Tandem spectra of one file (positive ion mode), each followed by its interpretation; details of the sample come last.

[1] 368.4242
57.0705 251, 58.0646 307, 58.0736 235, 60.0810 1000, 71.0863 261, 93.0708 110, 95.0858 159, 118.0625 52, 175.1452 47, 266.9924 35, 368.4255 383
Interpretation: [M]+ of C25H54N; probably docosyl(trimethyl)azanium, CCCCCCCCCCCCCCCCCCCCCC[N+](C)(C)C or a near isomer. Likely class: Organonitrogen compounds. (p = 0.75). RT 10.2 min.
Assigned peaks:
57.0705 = C4H9+
58.0646 = C3H8N+
60.0810 = C3H10N+
71.0863 = C5H11+
368.4255 = C25H54N+ (precursor)
Possible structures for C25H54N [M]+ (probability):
docosyl(trimethyl)azanium, CCCCCCCCCCCCCCCCCCCCCC[N+](C)(C)C 0.75
none of these 0.25

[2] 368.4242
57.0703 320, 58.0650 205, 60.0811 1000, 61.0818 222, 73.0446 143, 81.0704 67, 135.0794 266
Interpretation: [M]+ of C25H54N; a weak lead is docosyl(trimethyl)azanium, CCCCCCCCCCCCCCCCCCCCCC[N+](C)(C)C or something close to it. Likely class: Organonitrogen compounds. (p = 0.52). RT 10.2 min.
Assigned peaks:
57.0703 = C4H9+
58.0650 = C3H8N+
60.0811 = C3H10N+
Possible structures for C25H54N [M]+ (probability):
docosyl(trimethyl)azanium, CCCCCCCCCCCCCCCCCCCCCC[N+](C)(C)C 0.39
none of these 0.61

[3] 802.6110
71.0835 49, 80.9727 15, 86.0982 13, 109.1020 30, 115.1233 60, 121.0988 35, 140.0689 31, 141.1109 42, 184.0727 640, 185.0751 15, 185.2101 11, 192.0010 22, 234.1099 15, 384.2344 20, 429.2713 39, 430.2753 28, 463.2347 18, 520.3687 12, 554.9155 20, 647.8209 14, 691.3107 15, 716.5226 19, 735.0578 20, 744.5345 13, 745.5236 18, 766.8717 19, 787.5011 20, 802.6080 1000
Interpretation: Ion formula probably C48H85NO6P+. (p = 0.57). RT 10.3 min.
Assigned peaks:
109.1020 = C8H13+
184.0727 = C5H15NO4P+
430.2753 = C29H36NO2+
802.6080 = C48H85NO6P+ (precursor)
Possible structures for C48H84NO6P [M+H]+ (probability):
CC(C)=CCCC(C)=CCCC(C)=CCCC(C)=CCOCC(COP(=O)([O-])OCC[N+](C)(C)C)OCC=C(C)CCC=C(C)CCC=C(C)CCC=C(C)C 0.11
C[N+](C)(C)CCOP(=O)([O-])OCC(COCCCCCCCCC1CCC2C(C1)C1C3CCC3C21)OCCCCCCCCC1CCC2C(C1)C1C3CCC3C21 0.05
none of these 0.84

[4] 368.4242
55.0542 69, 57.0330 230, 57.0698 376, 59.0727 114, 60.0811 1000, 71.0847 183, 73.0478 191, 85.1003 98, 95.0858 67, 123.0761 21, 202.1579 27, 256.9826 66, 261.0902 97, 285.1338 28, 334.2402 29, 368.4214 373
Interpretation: [M]+ of C25H54N; a weak lead is docosyl(trimethyl)azanium, CCCCCCCCCCCCCCCCCCCCCC[N+](C)(C)C or something close to it. (p = 0.52). RT 10.3 min.
Assigned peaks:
55.0542 = C4H7+
57.0698 = C4H9+
60.0811 = C3H10N+
71.0847 = C5H11+
85.1003 = C6H13+
368.4214 = C25H54N+ (precursor)
Possible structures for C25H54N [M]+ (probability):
docosyl(trimethyl)azanium, CCCCCCCCCCCCCCCCCCCCCC[N+](C)(C)C 0.38
none of these 0.62

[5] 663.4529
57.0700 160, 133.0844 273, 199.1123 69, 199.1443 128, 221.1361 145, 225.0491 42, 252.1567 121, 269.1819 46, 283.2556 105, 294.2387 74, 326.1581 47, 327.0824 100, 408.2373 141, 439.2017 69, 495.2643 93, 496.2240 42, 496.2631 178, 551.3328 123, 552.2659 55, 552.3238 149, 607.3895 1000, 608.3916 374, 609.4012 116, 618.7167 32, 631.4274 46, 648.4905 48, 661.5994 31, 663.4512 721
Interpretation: Likely formula C42H63O4P ([M+H]+, ion C42H64O4P+). RT 10.4 min.

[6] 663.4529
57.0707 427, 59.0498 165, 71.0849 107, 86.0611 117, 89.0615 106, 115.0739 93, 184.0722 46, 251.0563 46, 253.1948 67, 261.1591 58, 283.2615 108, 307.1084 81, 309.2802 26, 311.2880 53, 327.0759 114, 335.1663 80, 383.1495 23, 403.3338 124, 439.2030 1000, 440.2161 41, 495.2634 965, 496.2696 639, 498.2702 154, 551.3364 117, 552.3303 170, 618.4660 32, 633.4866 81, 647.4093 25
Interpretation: Likely formula C42H63O4P ([M+H]+, ion C42H64O4P+). Likely class: Organic phosphoric acids and derivatives. (p = 0.78). RT 10.4 min.
Assigned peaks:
57.0707 = C4H9+
59.0498 = C3H7O+
71.0849 = C5H11+
253.1948 = C19H25+
307.1084 = C16H20O4P+
327.0759 = C18H16O4P+
439.2030 = C26H32O4P+
495.2634 = C30H40O4P+ loss of C12H24
Possible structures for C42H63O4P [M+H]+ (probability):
Tris(2,4-di-tert-butylphenyl)phosphate, CC(C)(C)c1ccc(OP(=O)(Oc2ccc(C(C)(C)C)cc2C(C)(C)C)Oc2ccc(C(C)(C)C)cc2C(C)(C)C)c(C(C)(C)C)c1 0.10
tris(2,3-ditert-butylphenyl) phosphate, CC(C)(C)c1cccc(OP(=O)(Oc2cccc(C(C)(C)C)c2C(C)(C)C)Oc2cccc(C(C)(C)C)c2C(C)(C)C)c1C(C)(C)C 0.07
tris(2,6-ditert-butylphenyl) phosphate, CC(C)(C)c1cccc(C(C)(C)C)c1OP(=O)(Oc1c(C(C)(C)C)cccc1C(C)(C)C)Oc1c(C(C)(C)C)cccc1C(C)(C)C 0.05
none of these 0.78

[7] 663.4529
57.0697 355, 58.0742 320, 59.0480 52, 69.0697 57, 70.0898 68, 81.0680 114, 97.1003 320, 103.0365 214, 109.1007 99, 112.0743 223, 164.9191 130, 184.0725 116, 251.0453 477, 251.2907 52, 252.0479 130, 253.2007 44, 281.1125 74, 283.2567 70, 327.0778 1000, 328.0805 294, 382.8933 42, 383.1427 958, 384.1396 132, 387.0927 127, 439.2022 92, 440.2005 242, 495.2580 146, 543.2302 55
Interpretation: Composition C42H64O4P+; not identified further. This scan alone may not settle the call. RT 10.4 min.

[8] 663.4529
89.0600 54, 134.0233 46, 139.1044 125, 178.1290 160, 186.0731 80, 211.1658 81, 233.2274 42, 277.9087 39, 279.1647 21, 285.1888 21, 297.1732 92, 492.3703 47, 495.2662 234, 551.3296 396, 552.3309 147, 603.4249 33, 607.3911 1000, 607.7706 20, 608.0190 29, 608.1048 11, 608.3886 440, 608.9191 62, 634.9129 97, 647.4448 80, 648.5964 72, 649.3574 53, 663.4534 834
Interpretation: [M+H]+ of C42H63O4P; best candidate, uncertain: Tris(2,4-di-tert-butylphenyl)phosphate, CC(C)(C)c1ccc(OP(=O)(Oc2ccc(C(C)(C)C)cc2C(C)(C)C)Oc2ccc(C(C)(C)C)cc2C(C)(C)C)c(C(C)(C)C)c1. This scan alone may not settle the call. (p = 0.50). RT 10.4 min.
Assigned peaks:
233.2274 = C17H29+
495.2662 = C30H40O4P+ loss of C12H24
551.3296 = C34H48O4P+ loss of C8H16
607.3911 = C38H56O4P+ loss of C4H8
663.4534 = C42H64O4P+ (precursor)
Possible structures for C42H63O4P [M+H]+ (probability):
Tris(2,4-di-tert-butylphenyl)phosphate, CC(C)(C)c1ccc(OP(=O)(Oc2ccc(C(C)(C)C)cc2C(C)(C)C)Oc2ccc(C(C)(C)C)cc2C(C)(C)C)c(C(C)(C)C)c1 0.50
tris(2,6-ditert-butylphenyl) phosphate, CC(C)(C)c1cccc(C(C)(C)C)c1OP(=O)(Oc1c(C(C)(C)C)cccc1C(C)(C)C)Oc1c(C(C)(C)C)cccc1C(C)(C)C 0.08
tris(2,5-ditert-butylphenyl) phosphate, CC(C)(C)c1ccc(C(C)(C)C)c(OP(=O)(Oc2cc(C(C)(C)C)ccc2C(C)(C)C)Oc2cc(C(C)(C)C)ccc2C(C)(C)C)c1 0.03
none of these 0.39

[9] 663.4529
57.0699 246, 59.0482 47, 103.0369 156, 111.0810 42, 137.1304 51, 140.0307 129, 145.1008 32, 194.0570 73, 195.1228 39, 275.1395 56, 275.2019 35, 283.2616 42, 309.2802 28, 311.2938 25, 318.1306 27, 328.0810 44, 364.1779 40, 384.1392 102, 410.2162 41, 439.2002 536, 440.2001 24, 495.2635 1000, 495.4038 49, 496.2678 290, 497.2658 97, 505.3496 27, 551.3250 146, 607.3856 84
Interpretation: Likely formula C42H63O4P ([M+H]+, ion C42H64O4P+). (p = 0.81). RT 10.4 min.
Assigned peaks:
57.0699 = C4H9+
59.0482 = C3H7O+
111.0810 = C7H11O+
275.1395 = C13H24O4P+
439.2002 = C26H32O4P+
495.2635 = C30H40O4P+ loss of C12H24
551.3250 = C34H48O4P+ loss of C8H16
Possible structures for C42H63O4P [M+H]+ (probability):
Tris(2,4-di-tert-butylphenyl)phosphate, CC(C)(C)c1ccc(OP(=O)(Oc2ccc(C(C)(C)C)cc2C(C)(C)C)Oc2ccc(C(C)(C)C)cc2C(C)(C)C)c(C(C)(C)C)c1 0.18
tris(2,3-ditert-butylphenyl) phosphate, CC(C)(C)c1cccc(OP(=O)(Oc2cccc(C(C)(C)C)c2C(C)(C)C)Oc2cccc(C(C)(C)C)c2C(C)(C)C)c1C(C)(C)C 0.12
tris(2,6-ditert-butylphenyl) phosphate, CC(C)(C)c1cccc(C(C)(C)C)c1OP(=O)(Oc1c(C(C)(C)C)cccc1C(C)(C)C)Oc1c(C(C)(C)C)cccc1C(C)(C)C 0.09
none of these 0.61

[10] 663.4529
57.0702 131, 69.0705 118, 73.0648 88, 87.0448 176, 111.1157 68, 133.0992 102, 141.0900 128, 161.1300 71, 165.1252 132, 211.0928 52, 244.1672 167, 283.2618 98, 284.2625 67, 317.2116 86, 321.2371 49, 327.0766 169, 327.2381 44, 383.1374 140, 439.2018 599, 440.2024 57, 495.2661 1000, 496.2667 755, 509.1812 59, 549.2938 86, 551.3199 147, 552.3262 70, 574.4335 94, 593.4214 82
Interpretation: Likely formula C42H63O4P ([M+H]+, ion C42H64O4P+). (p = 0.78). RT 10.4 min.
Assigned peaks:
57.0702 = C4H9+
69.0705 = C5H9+
73.0648 = C4H9O+
111.1157 = C8H15+
327.0766 = C18H16O4P+
439.2018 = C26H32O4P+
495.2661 = C30H40O4P+ loss of C12H24
Possible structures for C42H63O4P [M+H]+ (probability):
Tris(2,4-di-tert-butylphenyl)phosphate, CC(C)(C)c1ccc(OP(=O)(Oc2ccc(C(C)(C)C)cc2C(C)(C)C)Oc2ccc(C(C)(C)C)cc2C(C)(C)C)c(C(C)(C)C)c1 0.19
tris(2,6-ditert-butylphenyl) phosphate, CC(C)(C)c1cccc(C(C)(C)C)c1OP(=O)(Oc1c(C(C)(C)C)cccc1C(C)(C)C)Oc1c(C(C)(C)C)cccc1C(C)(C)C 0.09
none of these 0.72

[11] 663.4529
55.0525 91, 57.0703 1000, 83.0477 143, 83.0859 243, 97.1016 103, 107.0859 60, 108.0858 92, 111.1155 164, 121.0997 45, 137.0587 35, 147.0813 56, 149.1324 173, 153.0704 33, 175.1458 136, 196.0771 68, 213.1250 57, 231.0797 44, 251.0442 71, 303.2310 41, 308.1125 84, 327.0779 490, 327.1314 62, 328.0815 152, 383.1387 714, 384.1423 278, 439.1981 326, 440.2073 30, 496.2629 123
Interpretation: Likely formula C42H63O4P ([M+H]+, ion C42H64O4P+). Likely class: Organic phosphoric acids and derivatives. (p = 0.77). RT 10.4 min.
Assigned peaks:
57.0703 = C4H9+
83.0859 = C6H11+
97.1016 = C7H13+
107.0859 = C8H11+
147.0813 = C10H11O+
149.1324 = C11H17+
213.1250 = C8H22O4P+
231.0797 = C17H11O+
383.1387 = C22H24O4P+
Possible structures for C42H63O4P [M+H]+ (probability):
Tris(2,4-di-tert-butylphenyl)phosphate, CC(C)(C)c1ccc(OP(=O)(Oc2ccc(C(C)(C)C)cc2C(C)(C)C)Oc2ccc(C(C)(C)C)cc2C(C)(C)C)c(C(C)(C)C)c1 0.06
tris[2-(2,4,4-trimethylpentan-2-yl)phenyl] phosphate, CC(C)(C)CC(C)(C)c1ccccc1OP(=O)(Oc1ccccc1C(C)(C)CC(C)(C)C)Oc1ccccc1C(C)(C)CC(C)(C)C 0.05
none of these 0.89

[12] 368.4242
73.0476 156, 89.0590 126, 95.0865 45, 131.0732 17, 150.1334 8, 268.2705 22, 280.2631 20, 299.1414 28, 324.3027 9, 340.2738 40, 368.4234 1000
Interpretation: Composition C25H54N+; not identified further. This scan alone may not settle the call. RT 10.5 min.

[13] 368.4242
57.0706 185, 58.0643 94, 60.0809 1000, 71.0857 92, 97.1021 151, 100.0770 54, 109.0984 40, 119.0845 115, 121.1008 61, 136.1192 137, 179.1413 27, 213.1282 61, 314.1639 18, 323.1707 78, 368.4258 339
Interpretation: [M]+ of C25H54N; probably docosyl(trimethyl)azanium, CCCCCCCCCCCCCCCCCCCCCC[N+](C)(C)C or a near isomer. Likely class: Organonitrogen compounds. (p = 0.74). RT 10.5 min.
Assigned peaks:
57.0706 = C4H9+
58.0643 = C3H8N+
60.0809 = C3H10N+
71.0857 = C5H11+
368.4258 = C25H54N+ (precursor)
Possible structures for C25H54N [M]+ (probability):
docosyl(trimethyl)azanium, CCCCCCCCCCCCCCCCCCCCCC[N+](C)(C)C 0.74
none of these 0.26

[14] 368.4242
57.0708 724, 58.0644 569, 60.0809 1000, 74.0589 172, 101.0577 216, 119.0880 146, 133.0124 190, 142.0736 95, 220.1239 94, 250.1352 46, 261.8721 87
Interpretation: [M]+ of C25H54N; probably docosyl(trimethyl)azanium, CCCCCCCCCCCCCCCCCCCCCC[N+](C)(C)C or a near isomer. Likely class: Organonitrogen compounds. This scan alone may not settle the call. (p = 0.73). RT 10.5 min.
Assigned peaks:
57.0708 = C4H9+
58.0644 = C3H8N+
60.0809 = C3H10N+
Possible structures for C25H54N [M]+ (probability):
docosyl(trimethyl)azanium, CCCCCCCCCCCCCCCCCCCCCC[N+](C)(C)C 0.73
none of these 0.27

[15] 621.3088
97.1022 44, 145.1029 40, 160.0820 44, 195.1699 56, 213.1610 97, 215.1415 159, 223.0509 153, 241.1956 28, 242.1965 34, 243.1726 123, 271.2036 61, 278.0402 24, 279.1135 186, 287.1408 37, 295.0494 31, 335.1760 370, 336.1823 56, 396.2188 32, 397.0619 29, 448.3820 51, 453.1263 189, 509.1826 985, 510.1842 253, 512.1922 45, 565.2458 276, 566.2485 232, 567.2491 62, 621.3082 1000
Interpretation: Likely formula C33H50O7P2 ([M+H]+, ion C33H51O7P2+). (p = 0.87). RT 10.5 min.
Assigned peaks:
215.1415 = C15H19O+
223.0509 = C11H12O3P+
243.1726 = C17H23O+
271.2036 = C19H27O+
279.1135 = C15H20O3P+
509.1826 = C25H35O7P2+ loss of C8H16
565.2458 = C29H43O7P2+ loss of C4H8
621.3082 = C33H51O7P2+ (precursor)
Possible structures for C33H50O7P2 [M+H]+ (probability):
CC(C)(C)c1ccc(OP2OCC3(CO2)COP(=O)(Oc2ccc(C(C)(C)C)cc2C(C)(C)C)OC3)c(C(C)(C)C)c1 0.30
CC(C)(C)c1ccc(OP2(=O)OCC3(CO2)COP(=O)(c2ccc(C(C)(C)C)cc2C(C)(C)C)OC3)c(C(C)(C)C)c1 (in silico) 0.04
none of these 0.66

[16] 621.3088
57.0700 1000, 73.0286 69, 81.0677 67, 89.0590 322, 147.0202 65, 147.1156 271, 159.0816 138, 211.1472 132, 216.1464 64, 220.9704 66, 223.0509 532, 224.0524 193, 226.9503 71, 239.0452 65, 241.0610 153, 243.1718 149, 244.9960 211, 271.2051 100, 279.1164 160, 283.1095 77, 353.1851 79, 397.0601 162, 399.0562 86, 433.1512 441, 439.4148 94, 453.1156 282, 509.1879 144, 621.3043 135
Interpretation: Likely formula C33H50O7P2 ([M+H]+, ion C33H51O7P2+). (p = 0.89). RT 10.5 min.
Assigned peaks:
57.0700 = C4H9+
73.0286 = C3H5O2+
147.0202 = C5H8O3P+
147.1156 = C11H15+
211.1472 = C16H19+
223.0509 = C11H12O3P+
226.9503 = C4H5O7P2+
241.0610 = C11H14O4P+
244.9960 = C5H11O7P2+
271.2051 = C19H27O+
279.1164 = C22H15+
283.1095 = C14H20O4P+
353.1851 = C19H30O4P+
397.0601 = C17H19O7P2+
433.1512 = C19H31O7P2+ loss of C14H20
621.3043 = C33H51O7P2+ (precursor)
Possible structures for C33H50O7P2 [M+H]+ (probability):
CC(C)(C)c1ccc(OP2OCC3(CO2)COP(=O)(Oc2ccc(C(C)(C)C)cc2C(C)(C)C)OC3)c(C(C)(C)C)c1 0.30
none of these 0.70

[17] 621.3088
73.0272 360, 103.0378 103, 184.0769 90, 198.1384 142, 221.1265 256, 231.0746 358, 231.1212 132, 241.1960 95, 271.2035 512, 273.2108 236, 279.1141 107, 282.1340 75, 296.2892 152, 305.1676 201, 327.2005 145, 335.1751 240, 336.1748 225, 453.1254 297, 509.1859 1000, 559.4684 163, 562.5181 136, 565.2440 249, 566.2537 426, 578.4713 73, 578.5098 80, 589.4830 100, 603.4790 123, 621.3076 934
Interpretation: Composition C33H51O7P2+; not identified further. This scan alone may not settle the call. RT 10.6 min.

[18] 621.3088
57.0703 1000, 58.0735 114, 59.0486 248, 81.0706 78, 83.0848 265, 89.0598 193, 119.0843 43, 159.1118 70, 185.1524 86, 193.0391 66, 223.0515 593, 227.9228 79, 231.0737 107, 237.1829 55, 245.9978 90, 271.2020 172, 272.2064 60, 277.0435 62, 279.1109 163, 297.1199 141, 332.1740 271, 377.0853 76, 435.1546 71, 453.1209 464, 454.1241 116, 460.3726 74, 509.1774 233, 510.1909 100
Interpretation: Ion formula probably C33H51O7P2+. This scan alone may not settle the call. (p = 0.85). RT 10.6 min.
Assigned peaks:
57.0703 = C4H9+
59.0486 = C3H7O+
81.0706 = C6H9+
83.0848 = C6H11+
185.1524 = C11H21O2+
193.0391 = C3H15O5P2+
223.0515 = C11H12O3P+
279.1109 = C8H25O6P2+
453.1209 = C21H27O7P2+ loss of C12H24
Possible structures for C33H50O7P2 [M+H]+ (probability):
CC(C)(C)c1ccc(OP2OCC3(CO2)COP(=O)(Oc2ccc(C(C)(C)C)cc2C(C)(C)C)OC3)c(C(C)(C)C)c1 0.12
CC(C)(C)c1ccc(OP2OCC3(CO2)COP(Oc2ccc(C(C)(C)C)cc2C(C)(C)CO)OC3)c(C(C)(C)C)c1 (in silico) 0.03
none of these 0.85

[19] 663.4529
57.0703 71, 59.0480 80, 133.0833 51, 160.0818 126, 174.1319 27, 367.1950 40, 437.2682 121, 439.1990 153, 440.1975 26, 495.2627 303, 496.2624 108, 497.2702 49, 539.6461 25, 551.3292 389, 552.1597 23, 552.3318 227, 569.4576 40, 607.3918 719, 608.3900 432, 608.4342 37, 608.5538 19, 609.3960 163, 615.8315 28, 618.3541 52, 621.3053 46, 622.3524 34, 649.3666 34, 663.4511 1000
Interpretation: [M+H]+ of C42H63O4P; a weak lead is Tris(2,4-di-tert-butylphenyl)phosphate, CC(C)(C)c1ccc(OP(=O)(Oc2ccc(C(C)(C)C)cc2C(C)(C)C)Oc2ccc(C(C)(C)C)cc2C(C)(C)C)c(C(C)(C)C)c1 or something close to it. This scan alone may not settle the call. (p = 0.53). RT 10.6 min.
Assigned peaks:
57.0703 = C4H9+
495.2627 = C30H40O4P+ loss of C12H24
551.3292 = C34H48O4P+ loss of C8H16
607.3918 = C38H56O4P+ loss of C4H8
663.4511 = C42H64O4P+ (precursor)
Possible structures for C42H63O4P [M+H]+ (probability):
Tris(2,4-di-tert-butylphenyl)phosphate, CC(C)(C)c1ccc(OP(=O)(Oc2ccc(C(C)(C)C)cc2C(C)(C)C)Oc2ccc(C(C)(C)C)cc2C(C)(C)C)c(C(C)(C)C)c1 0.36
tris(2,6-ditert-butylphenyl) phosphate, CC(C)(C)c1cccc(C(C)(C)C)c1OP(=O)(Oc1c(C(C)(C)C)cccc1C(C)(C)C)Oc1c(C(C)(C)C)cccc1C(C)(C)C 0.04
none of these 0.60

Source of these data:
Mass spectrometer: 6545 Q-TOF LC/MS
Sample metadata: method: methanol blank; run type: blank
Project: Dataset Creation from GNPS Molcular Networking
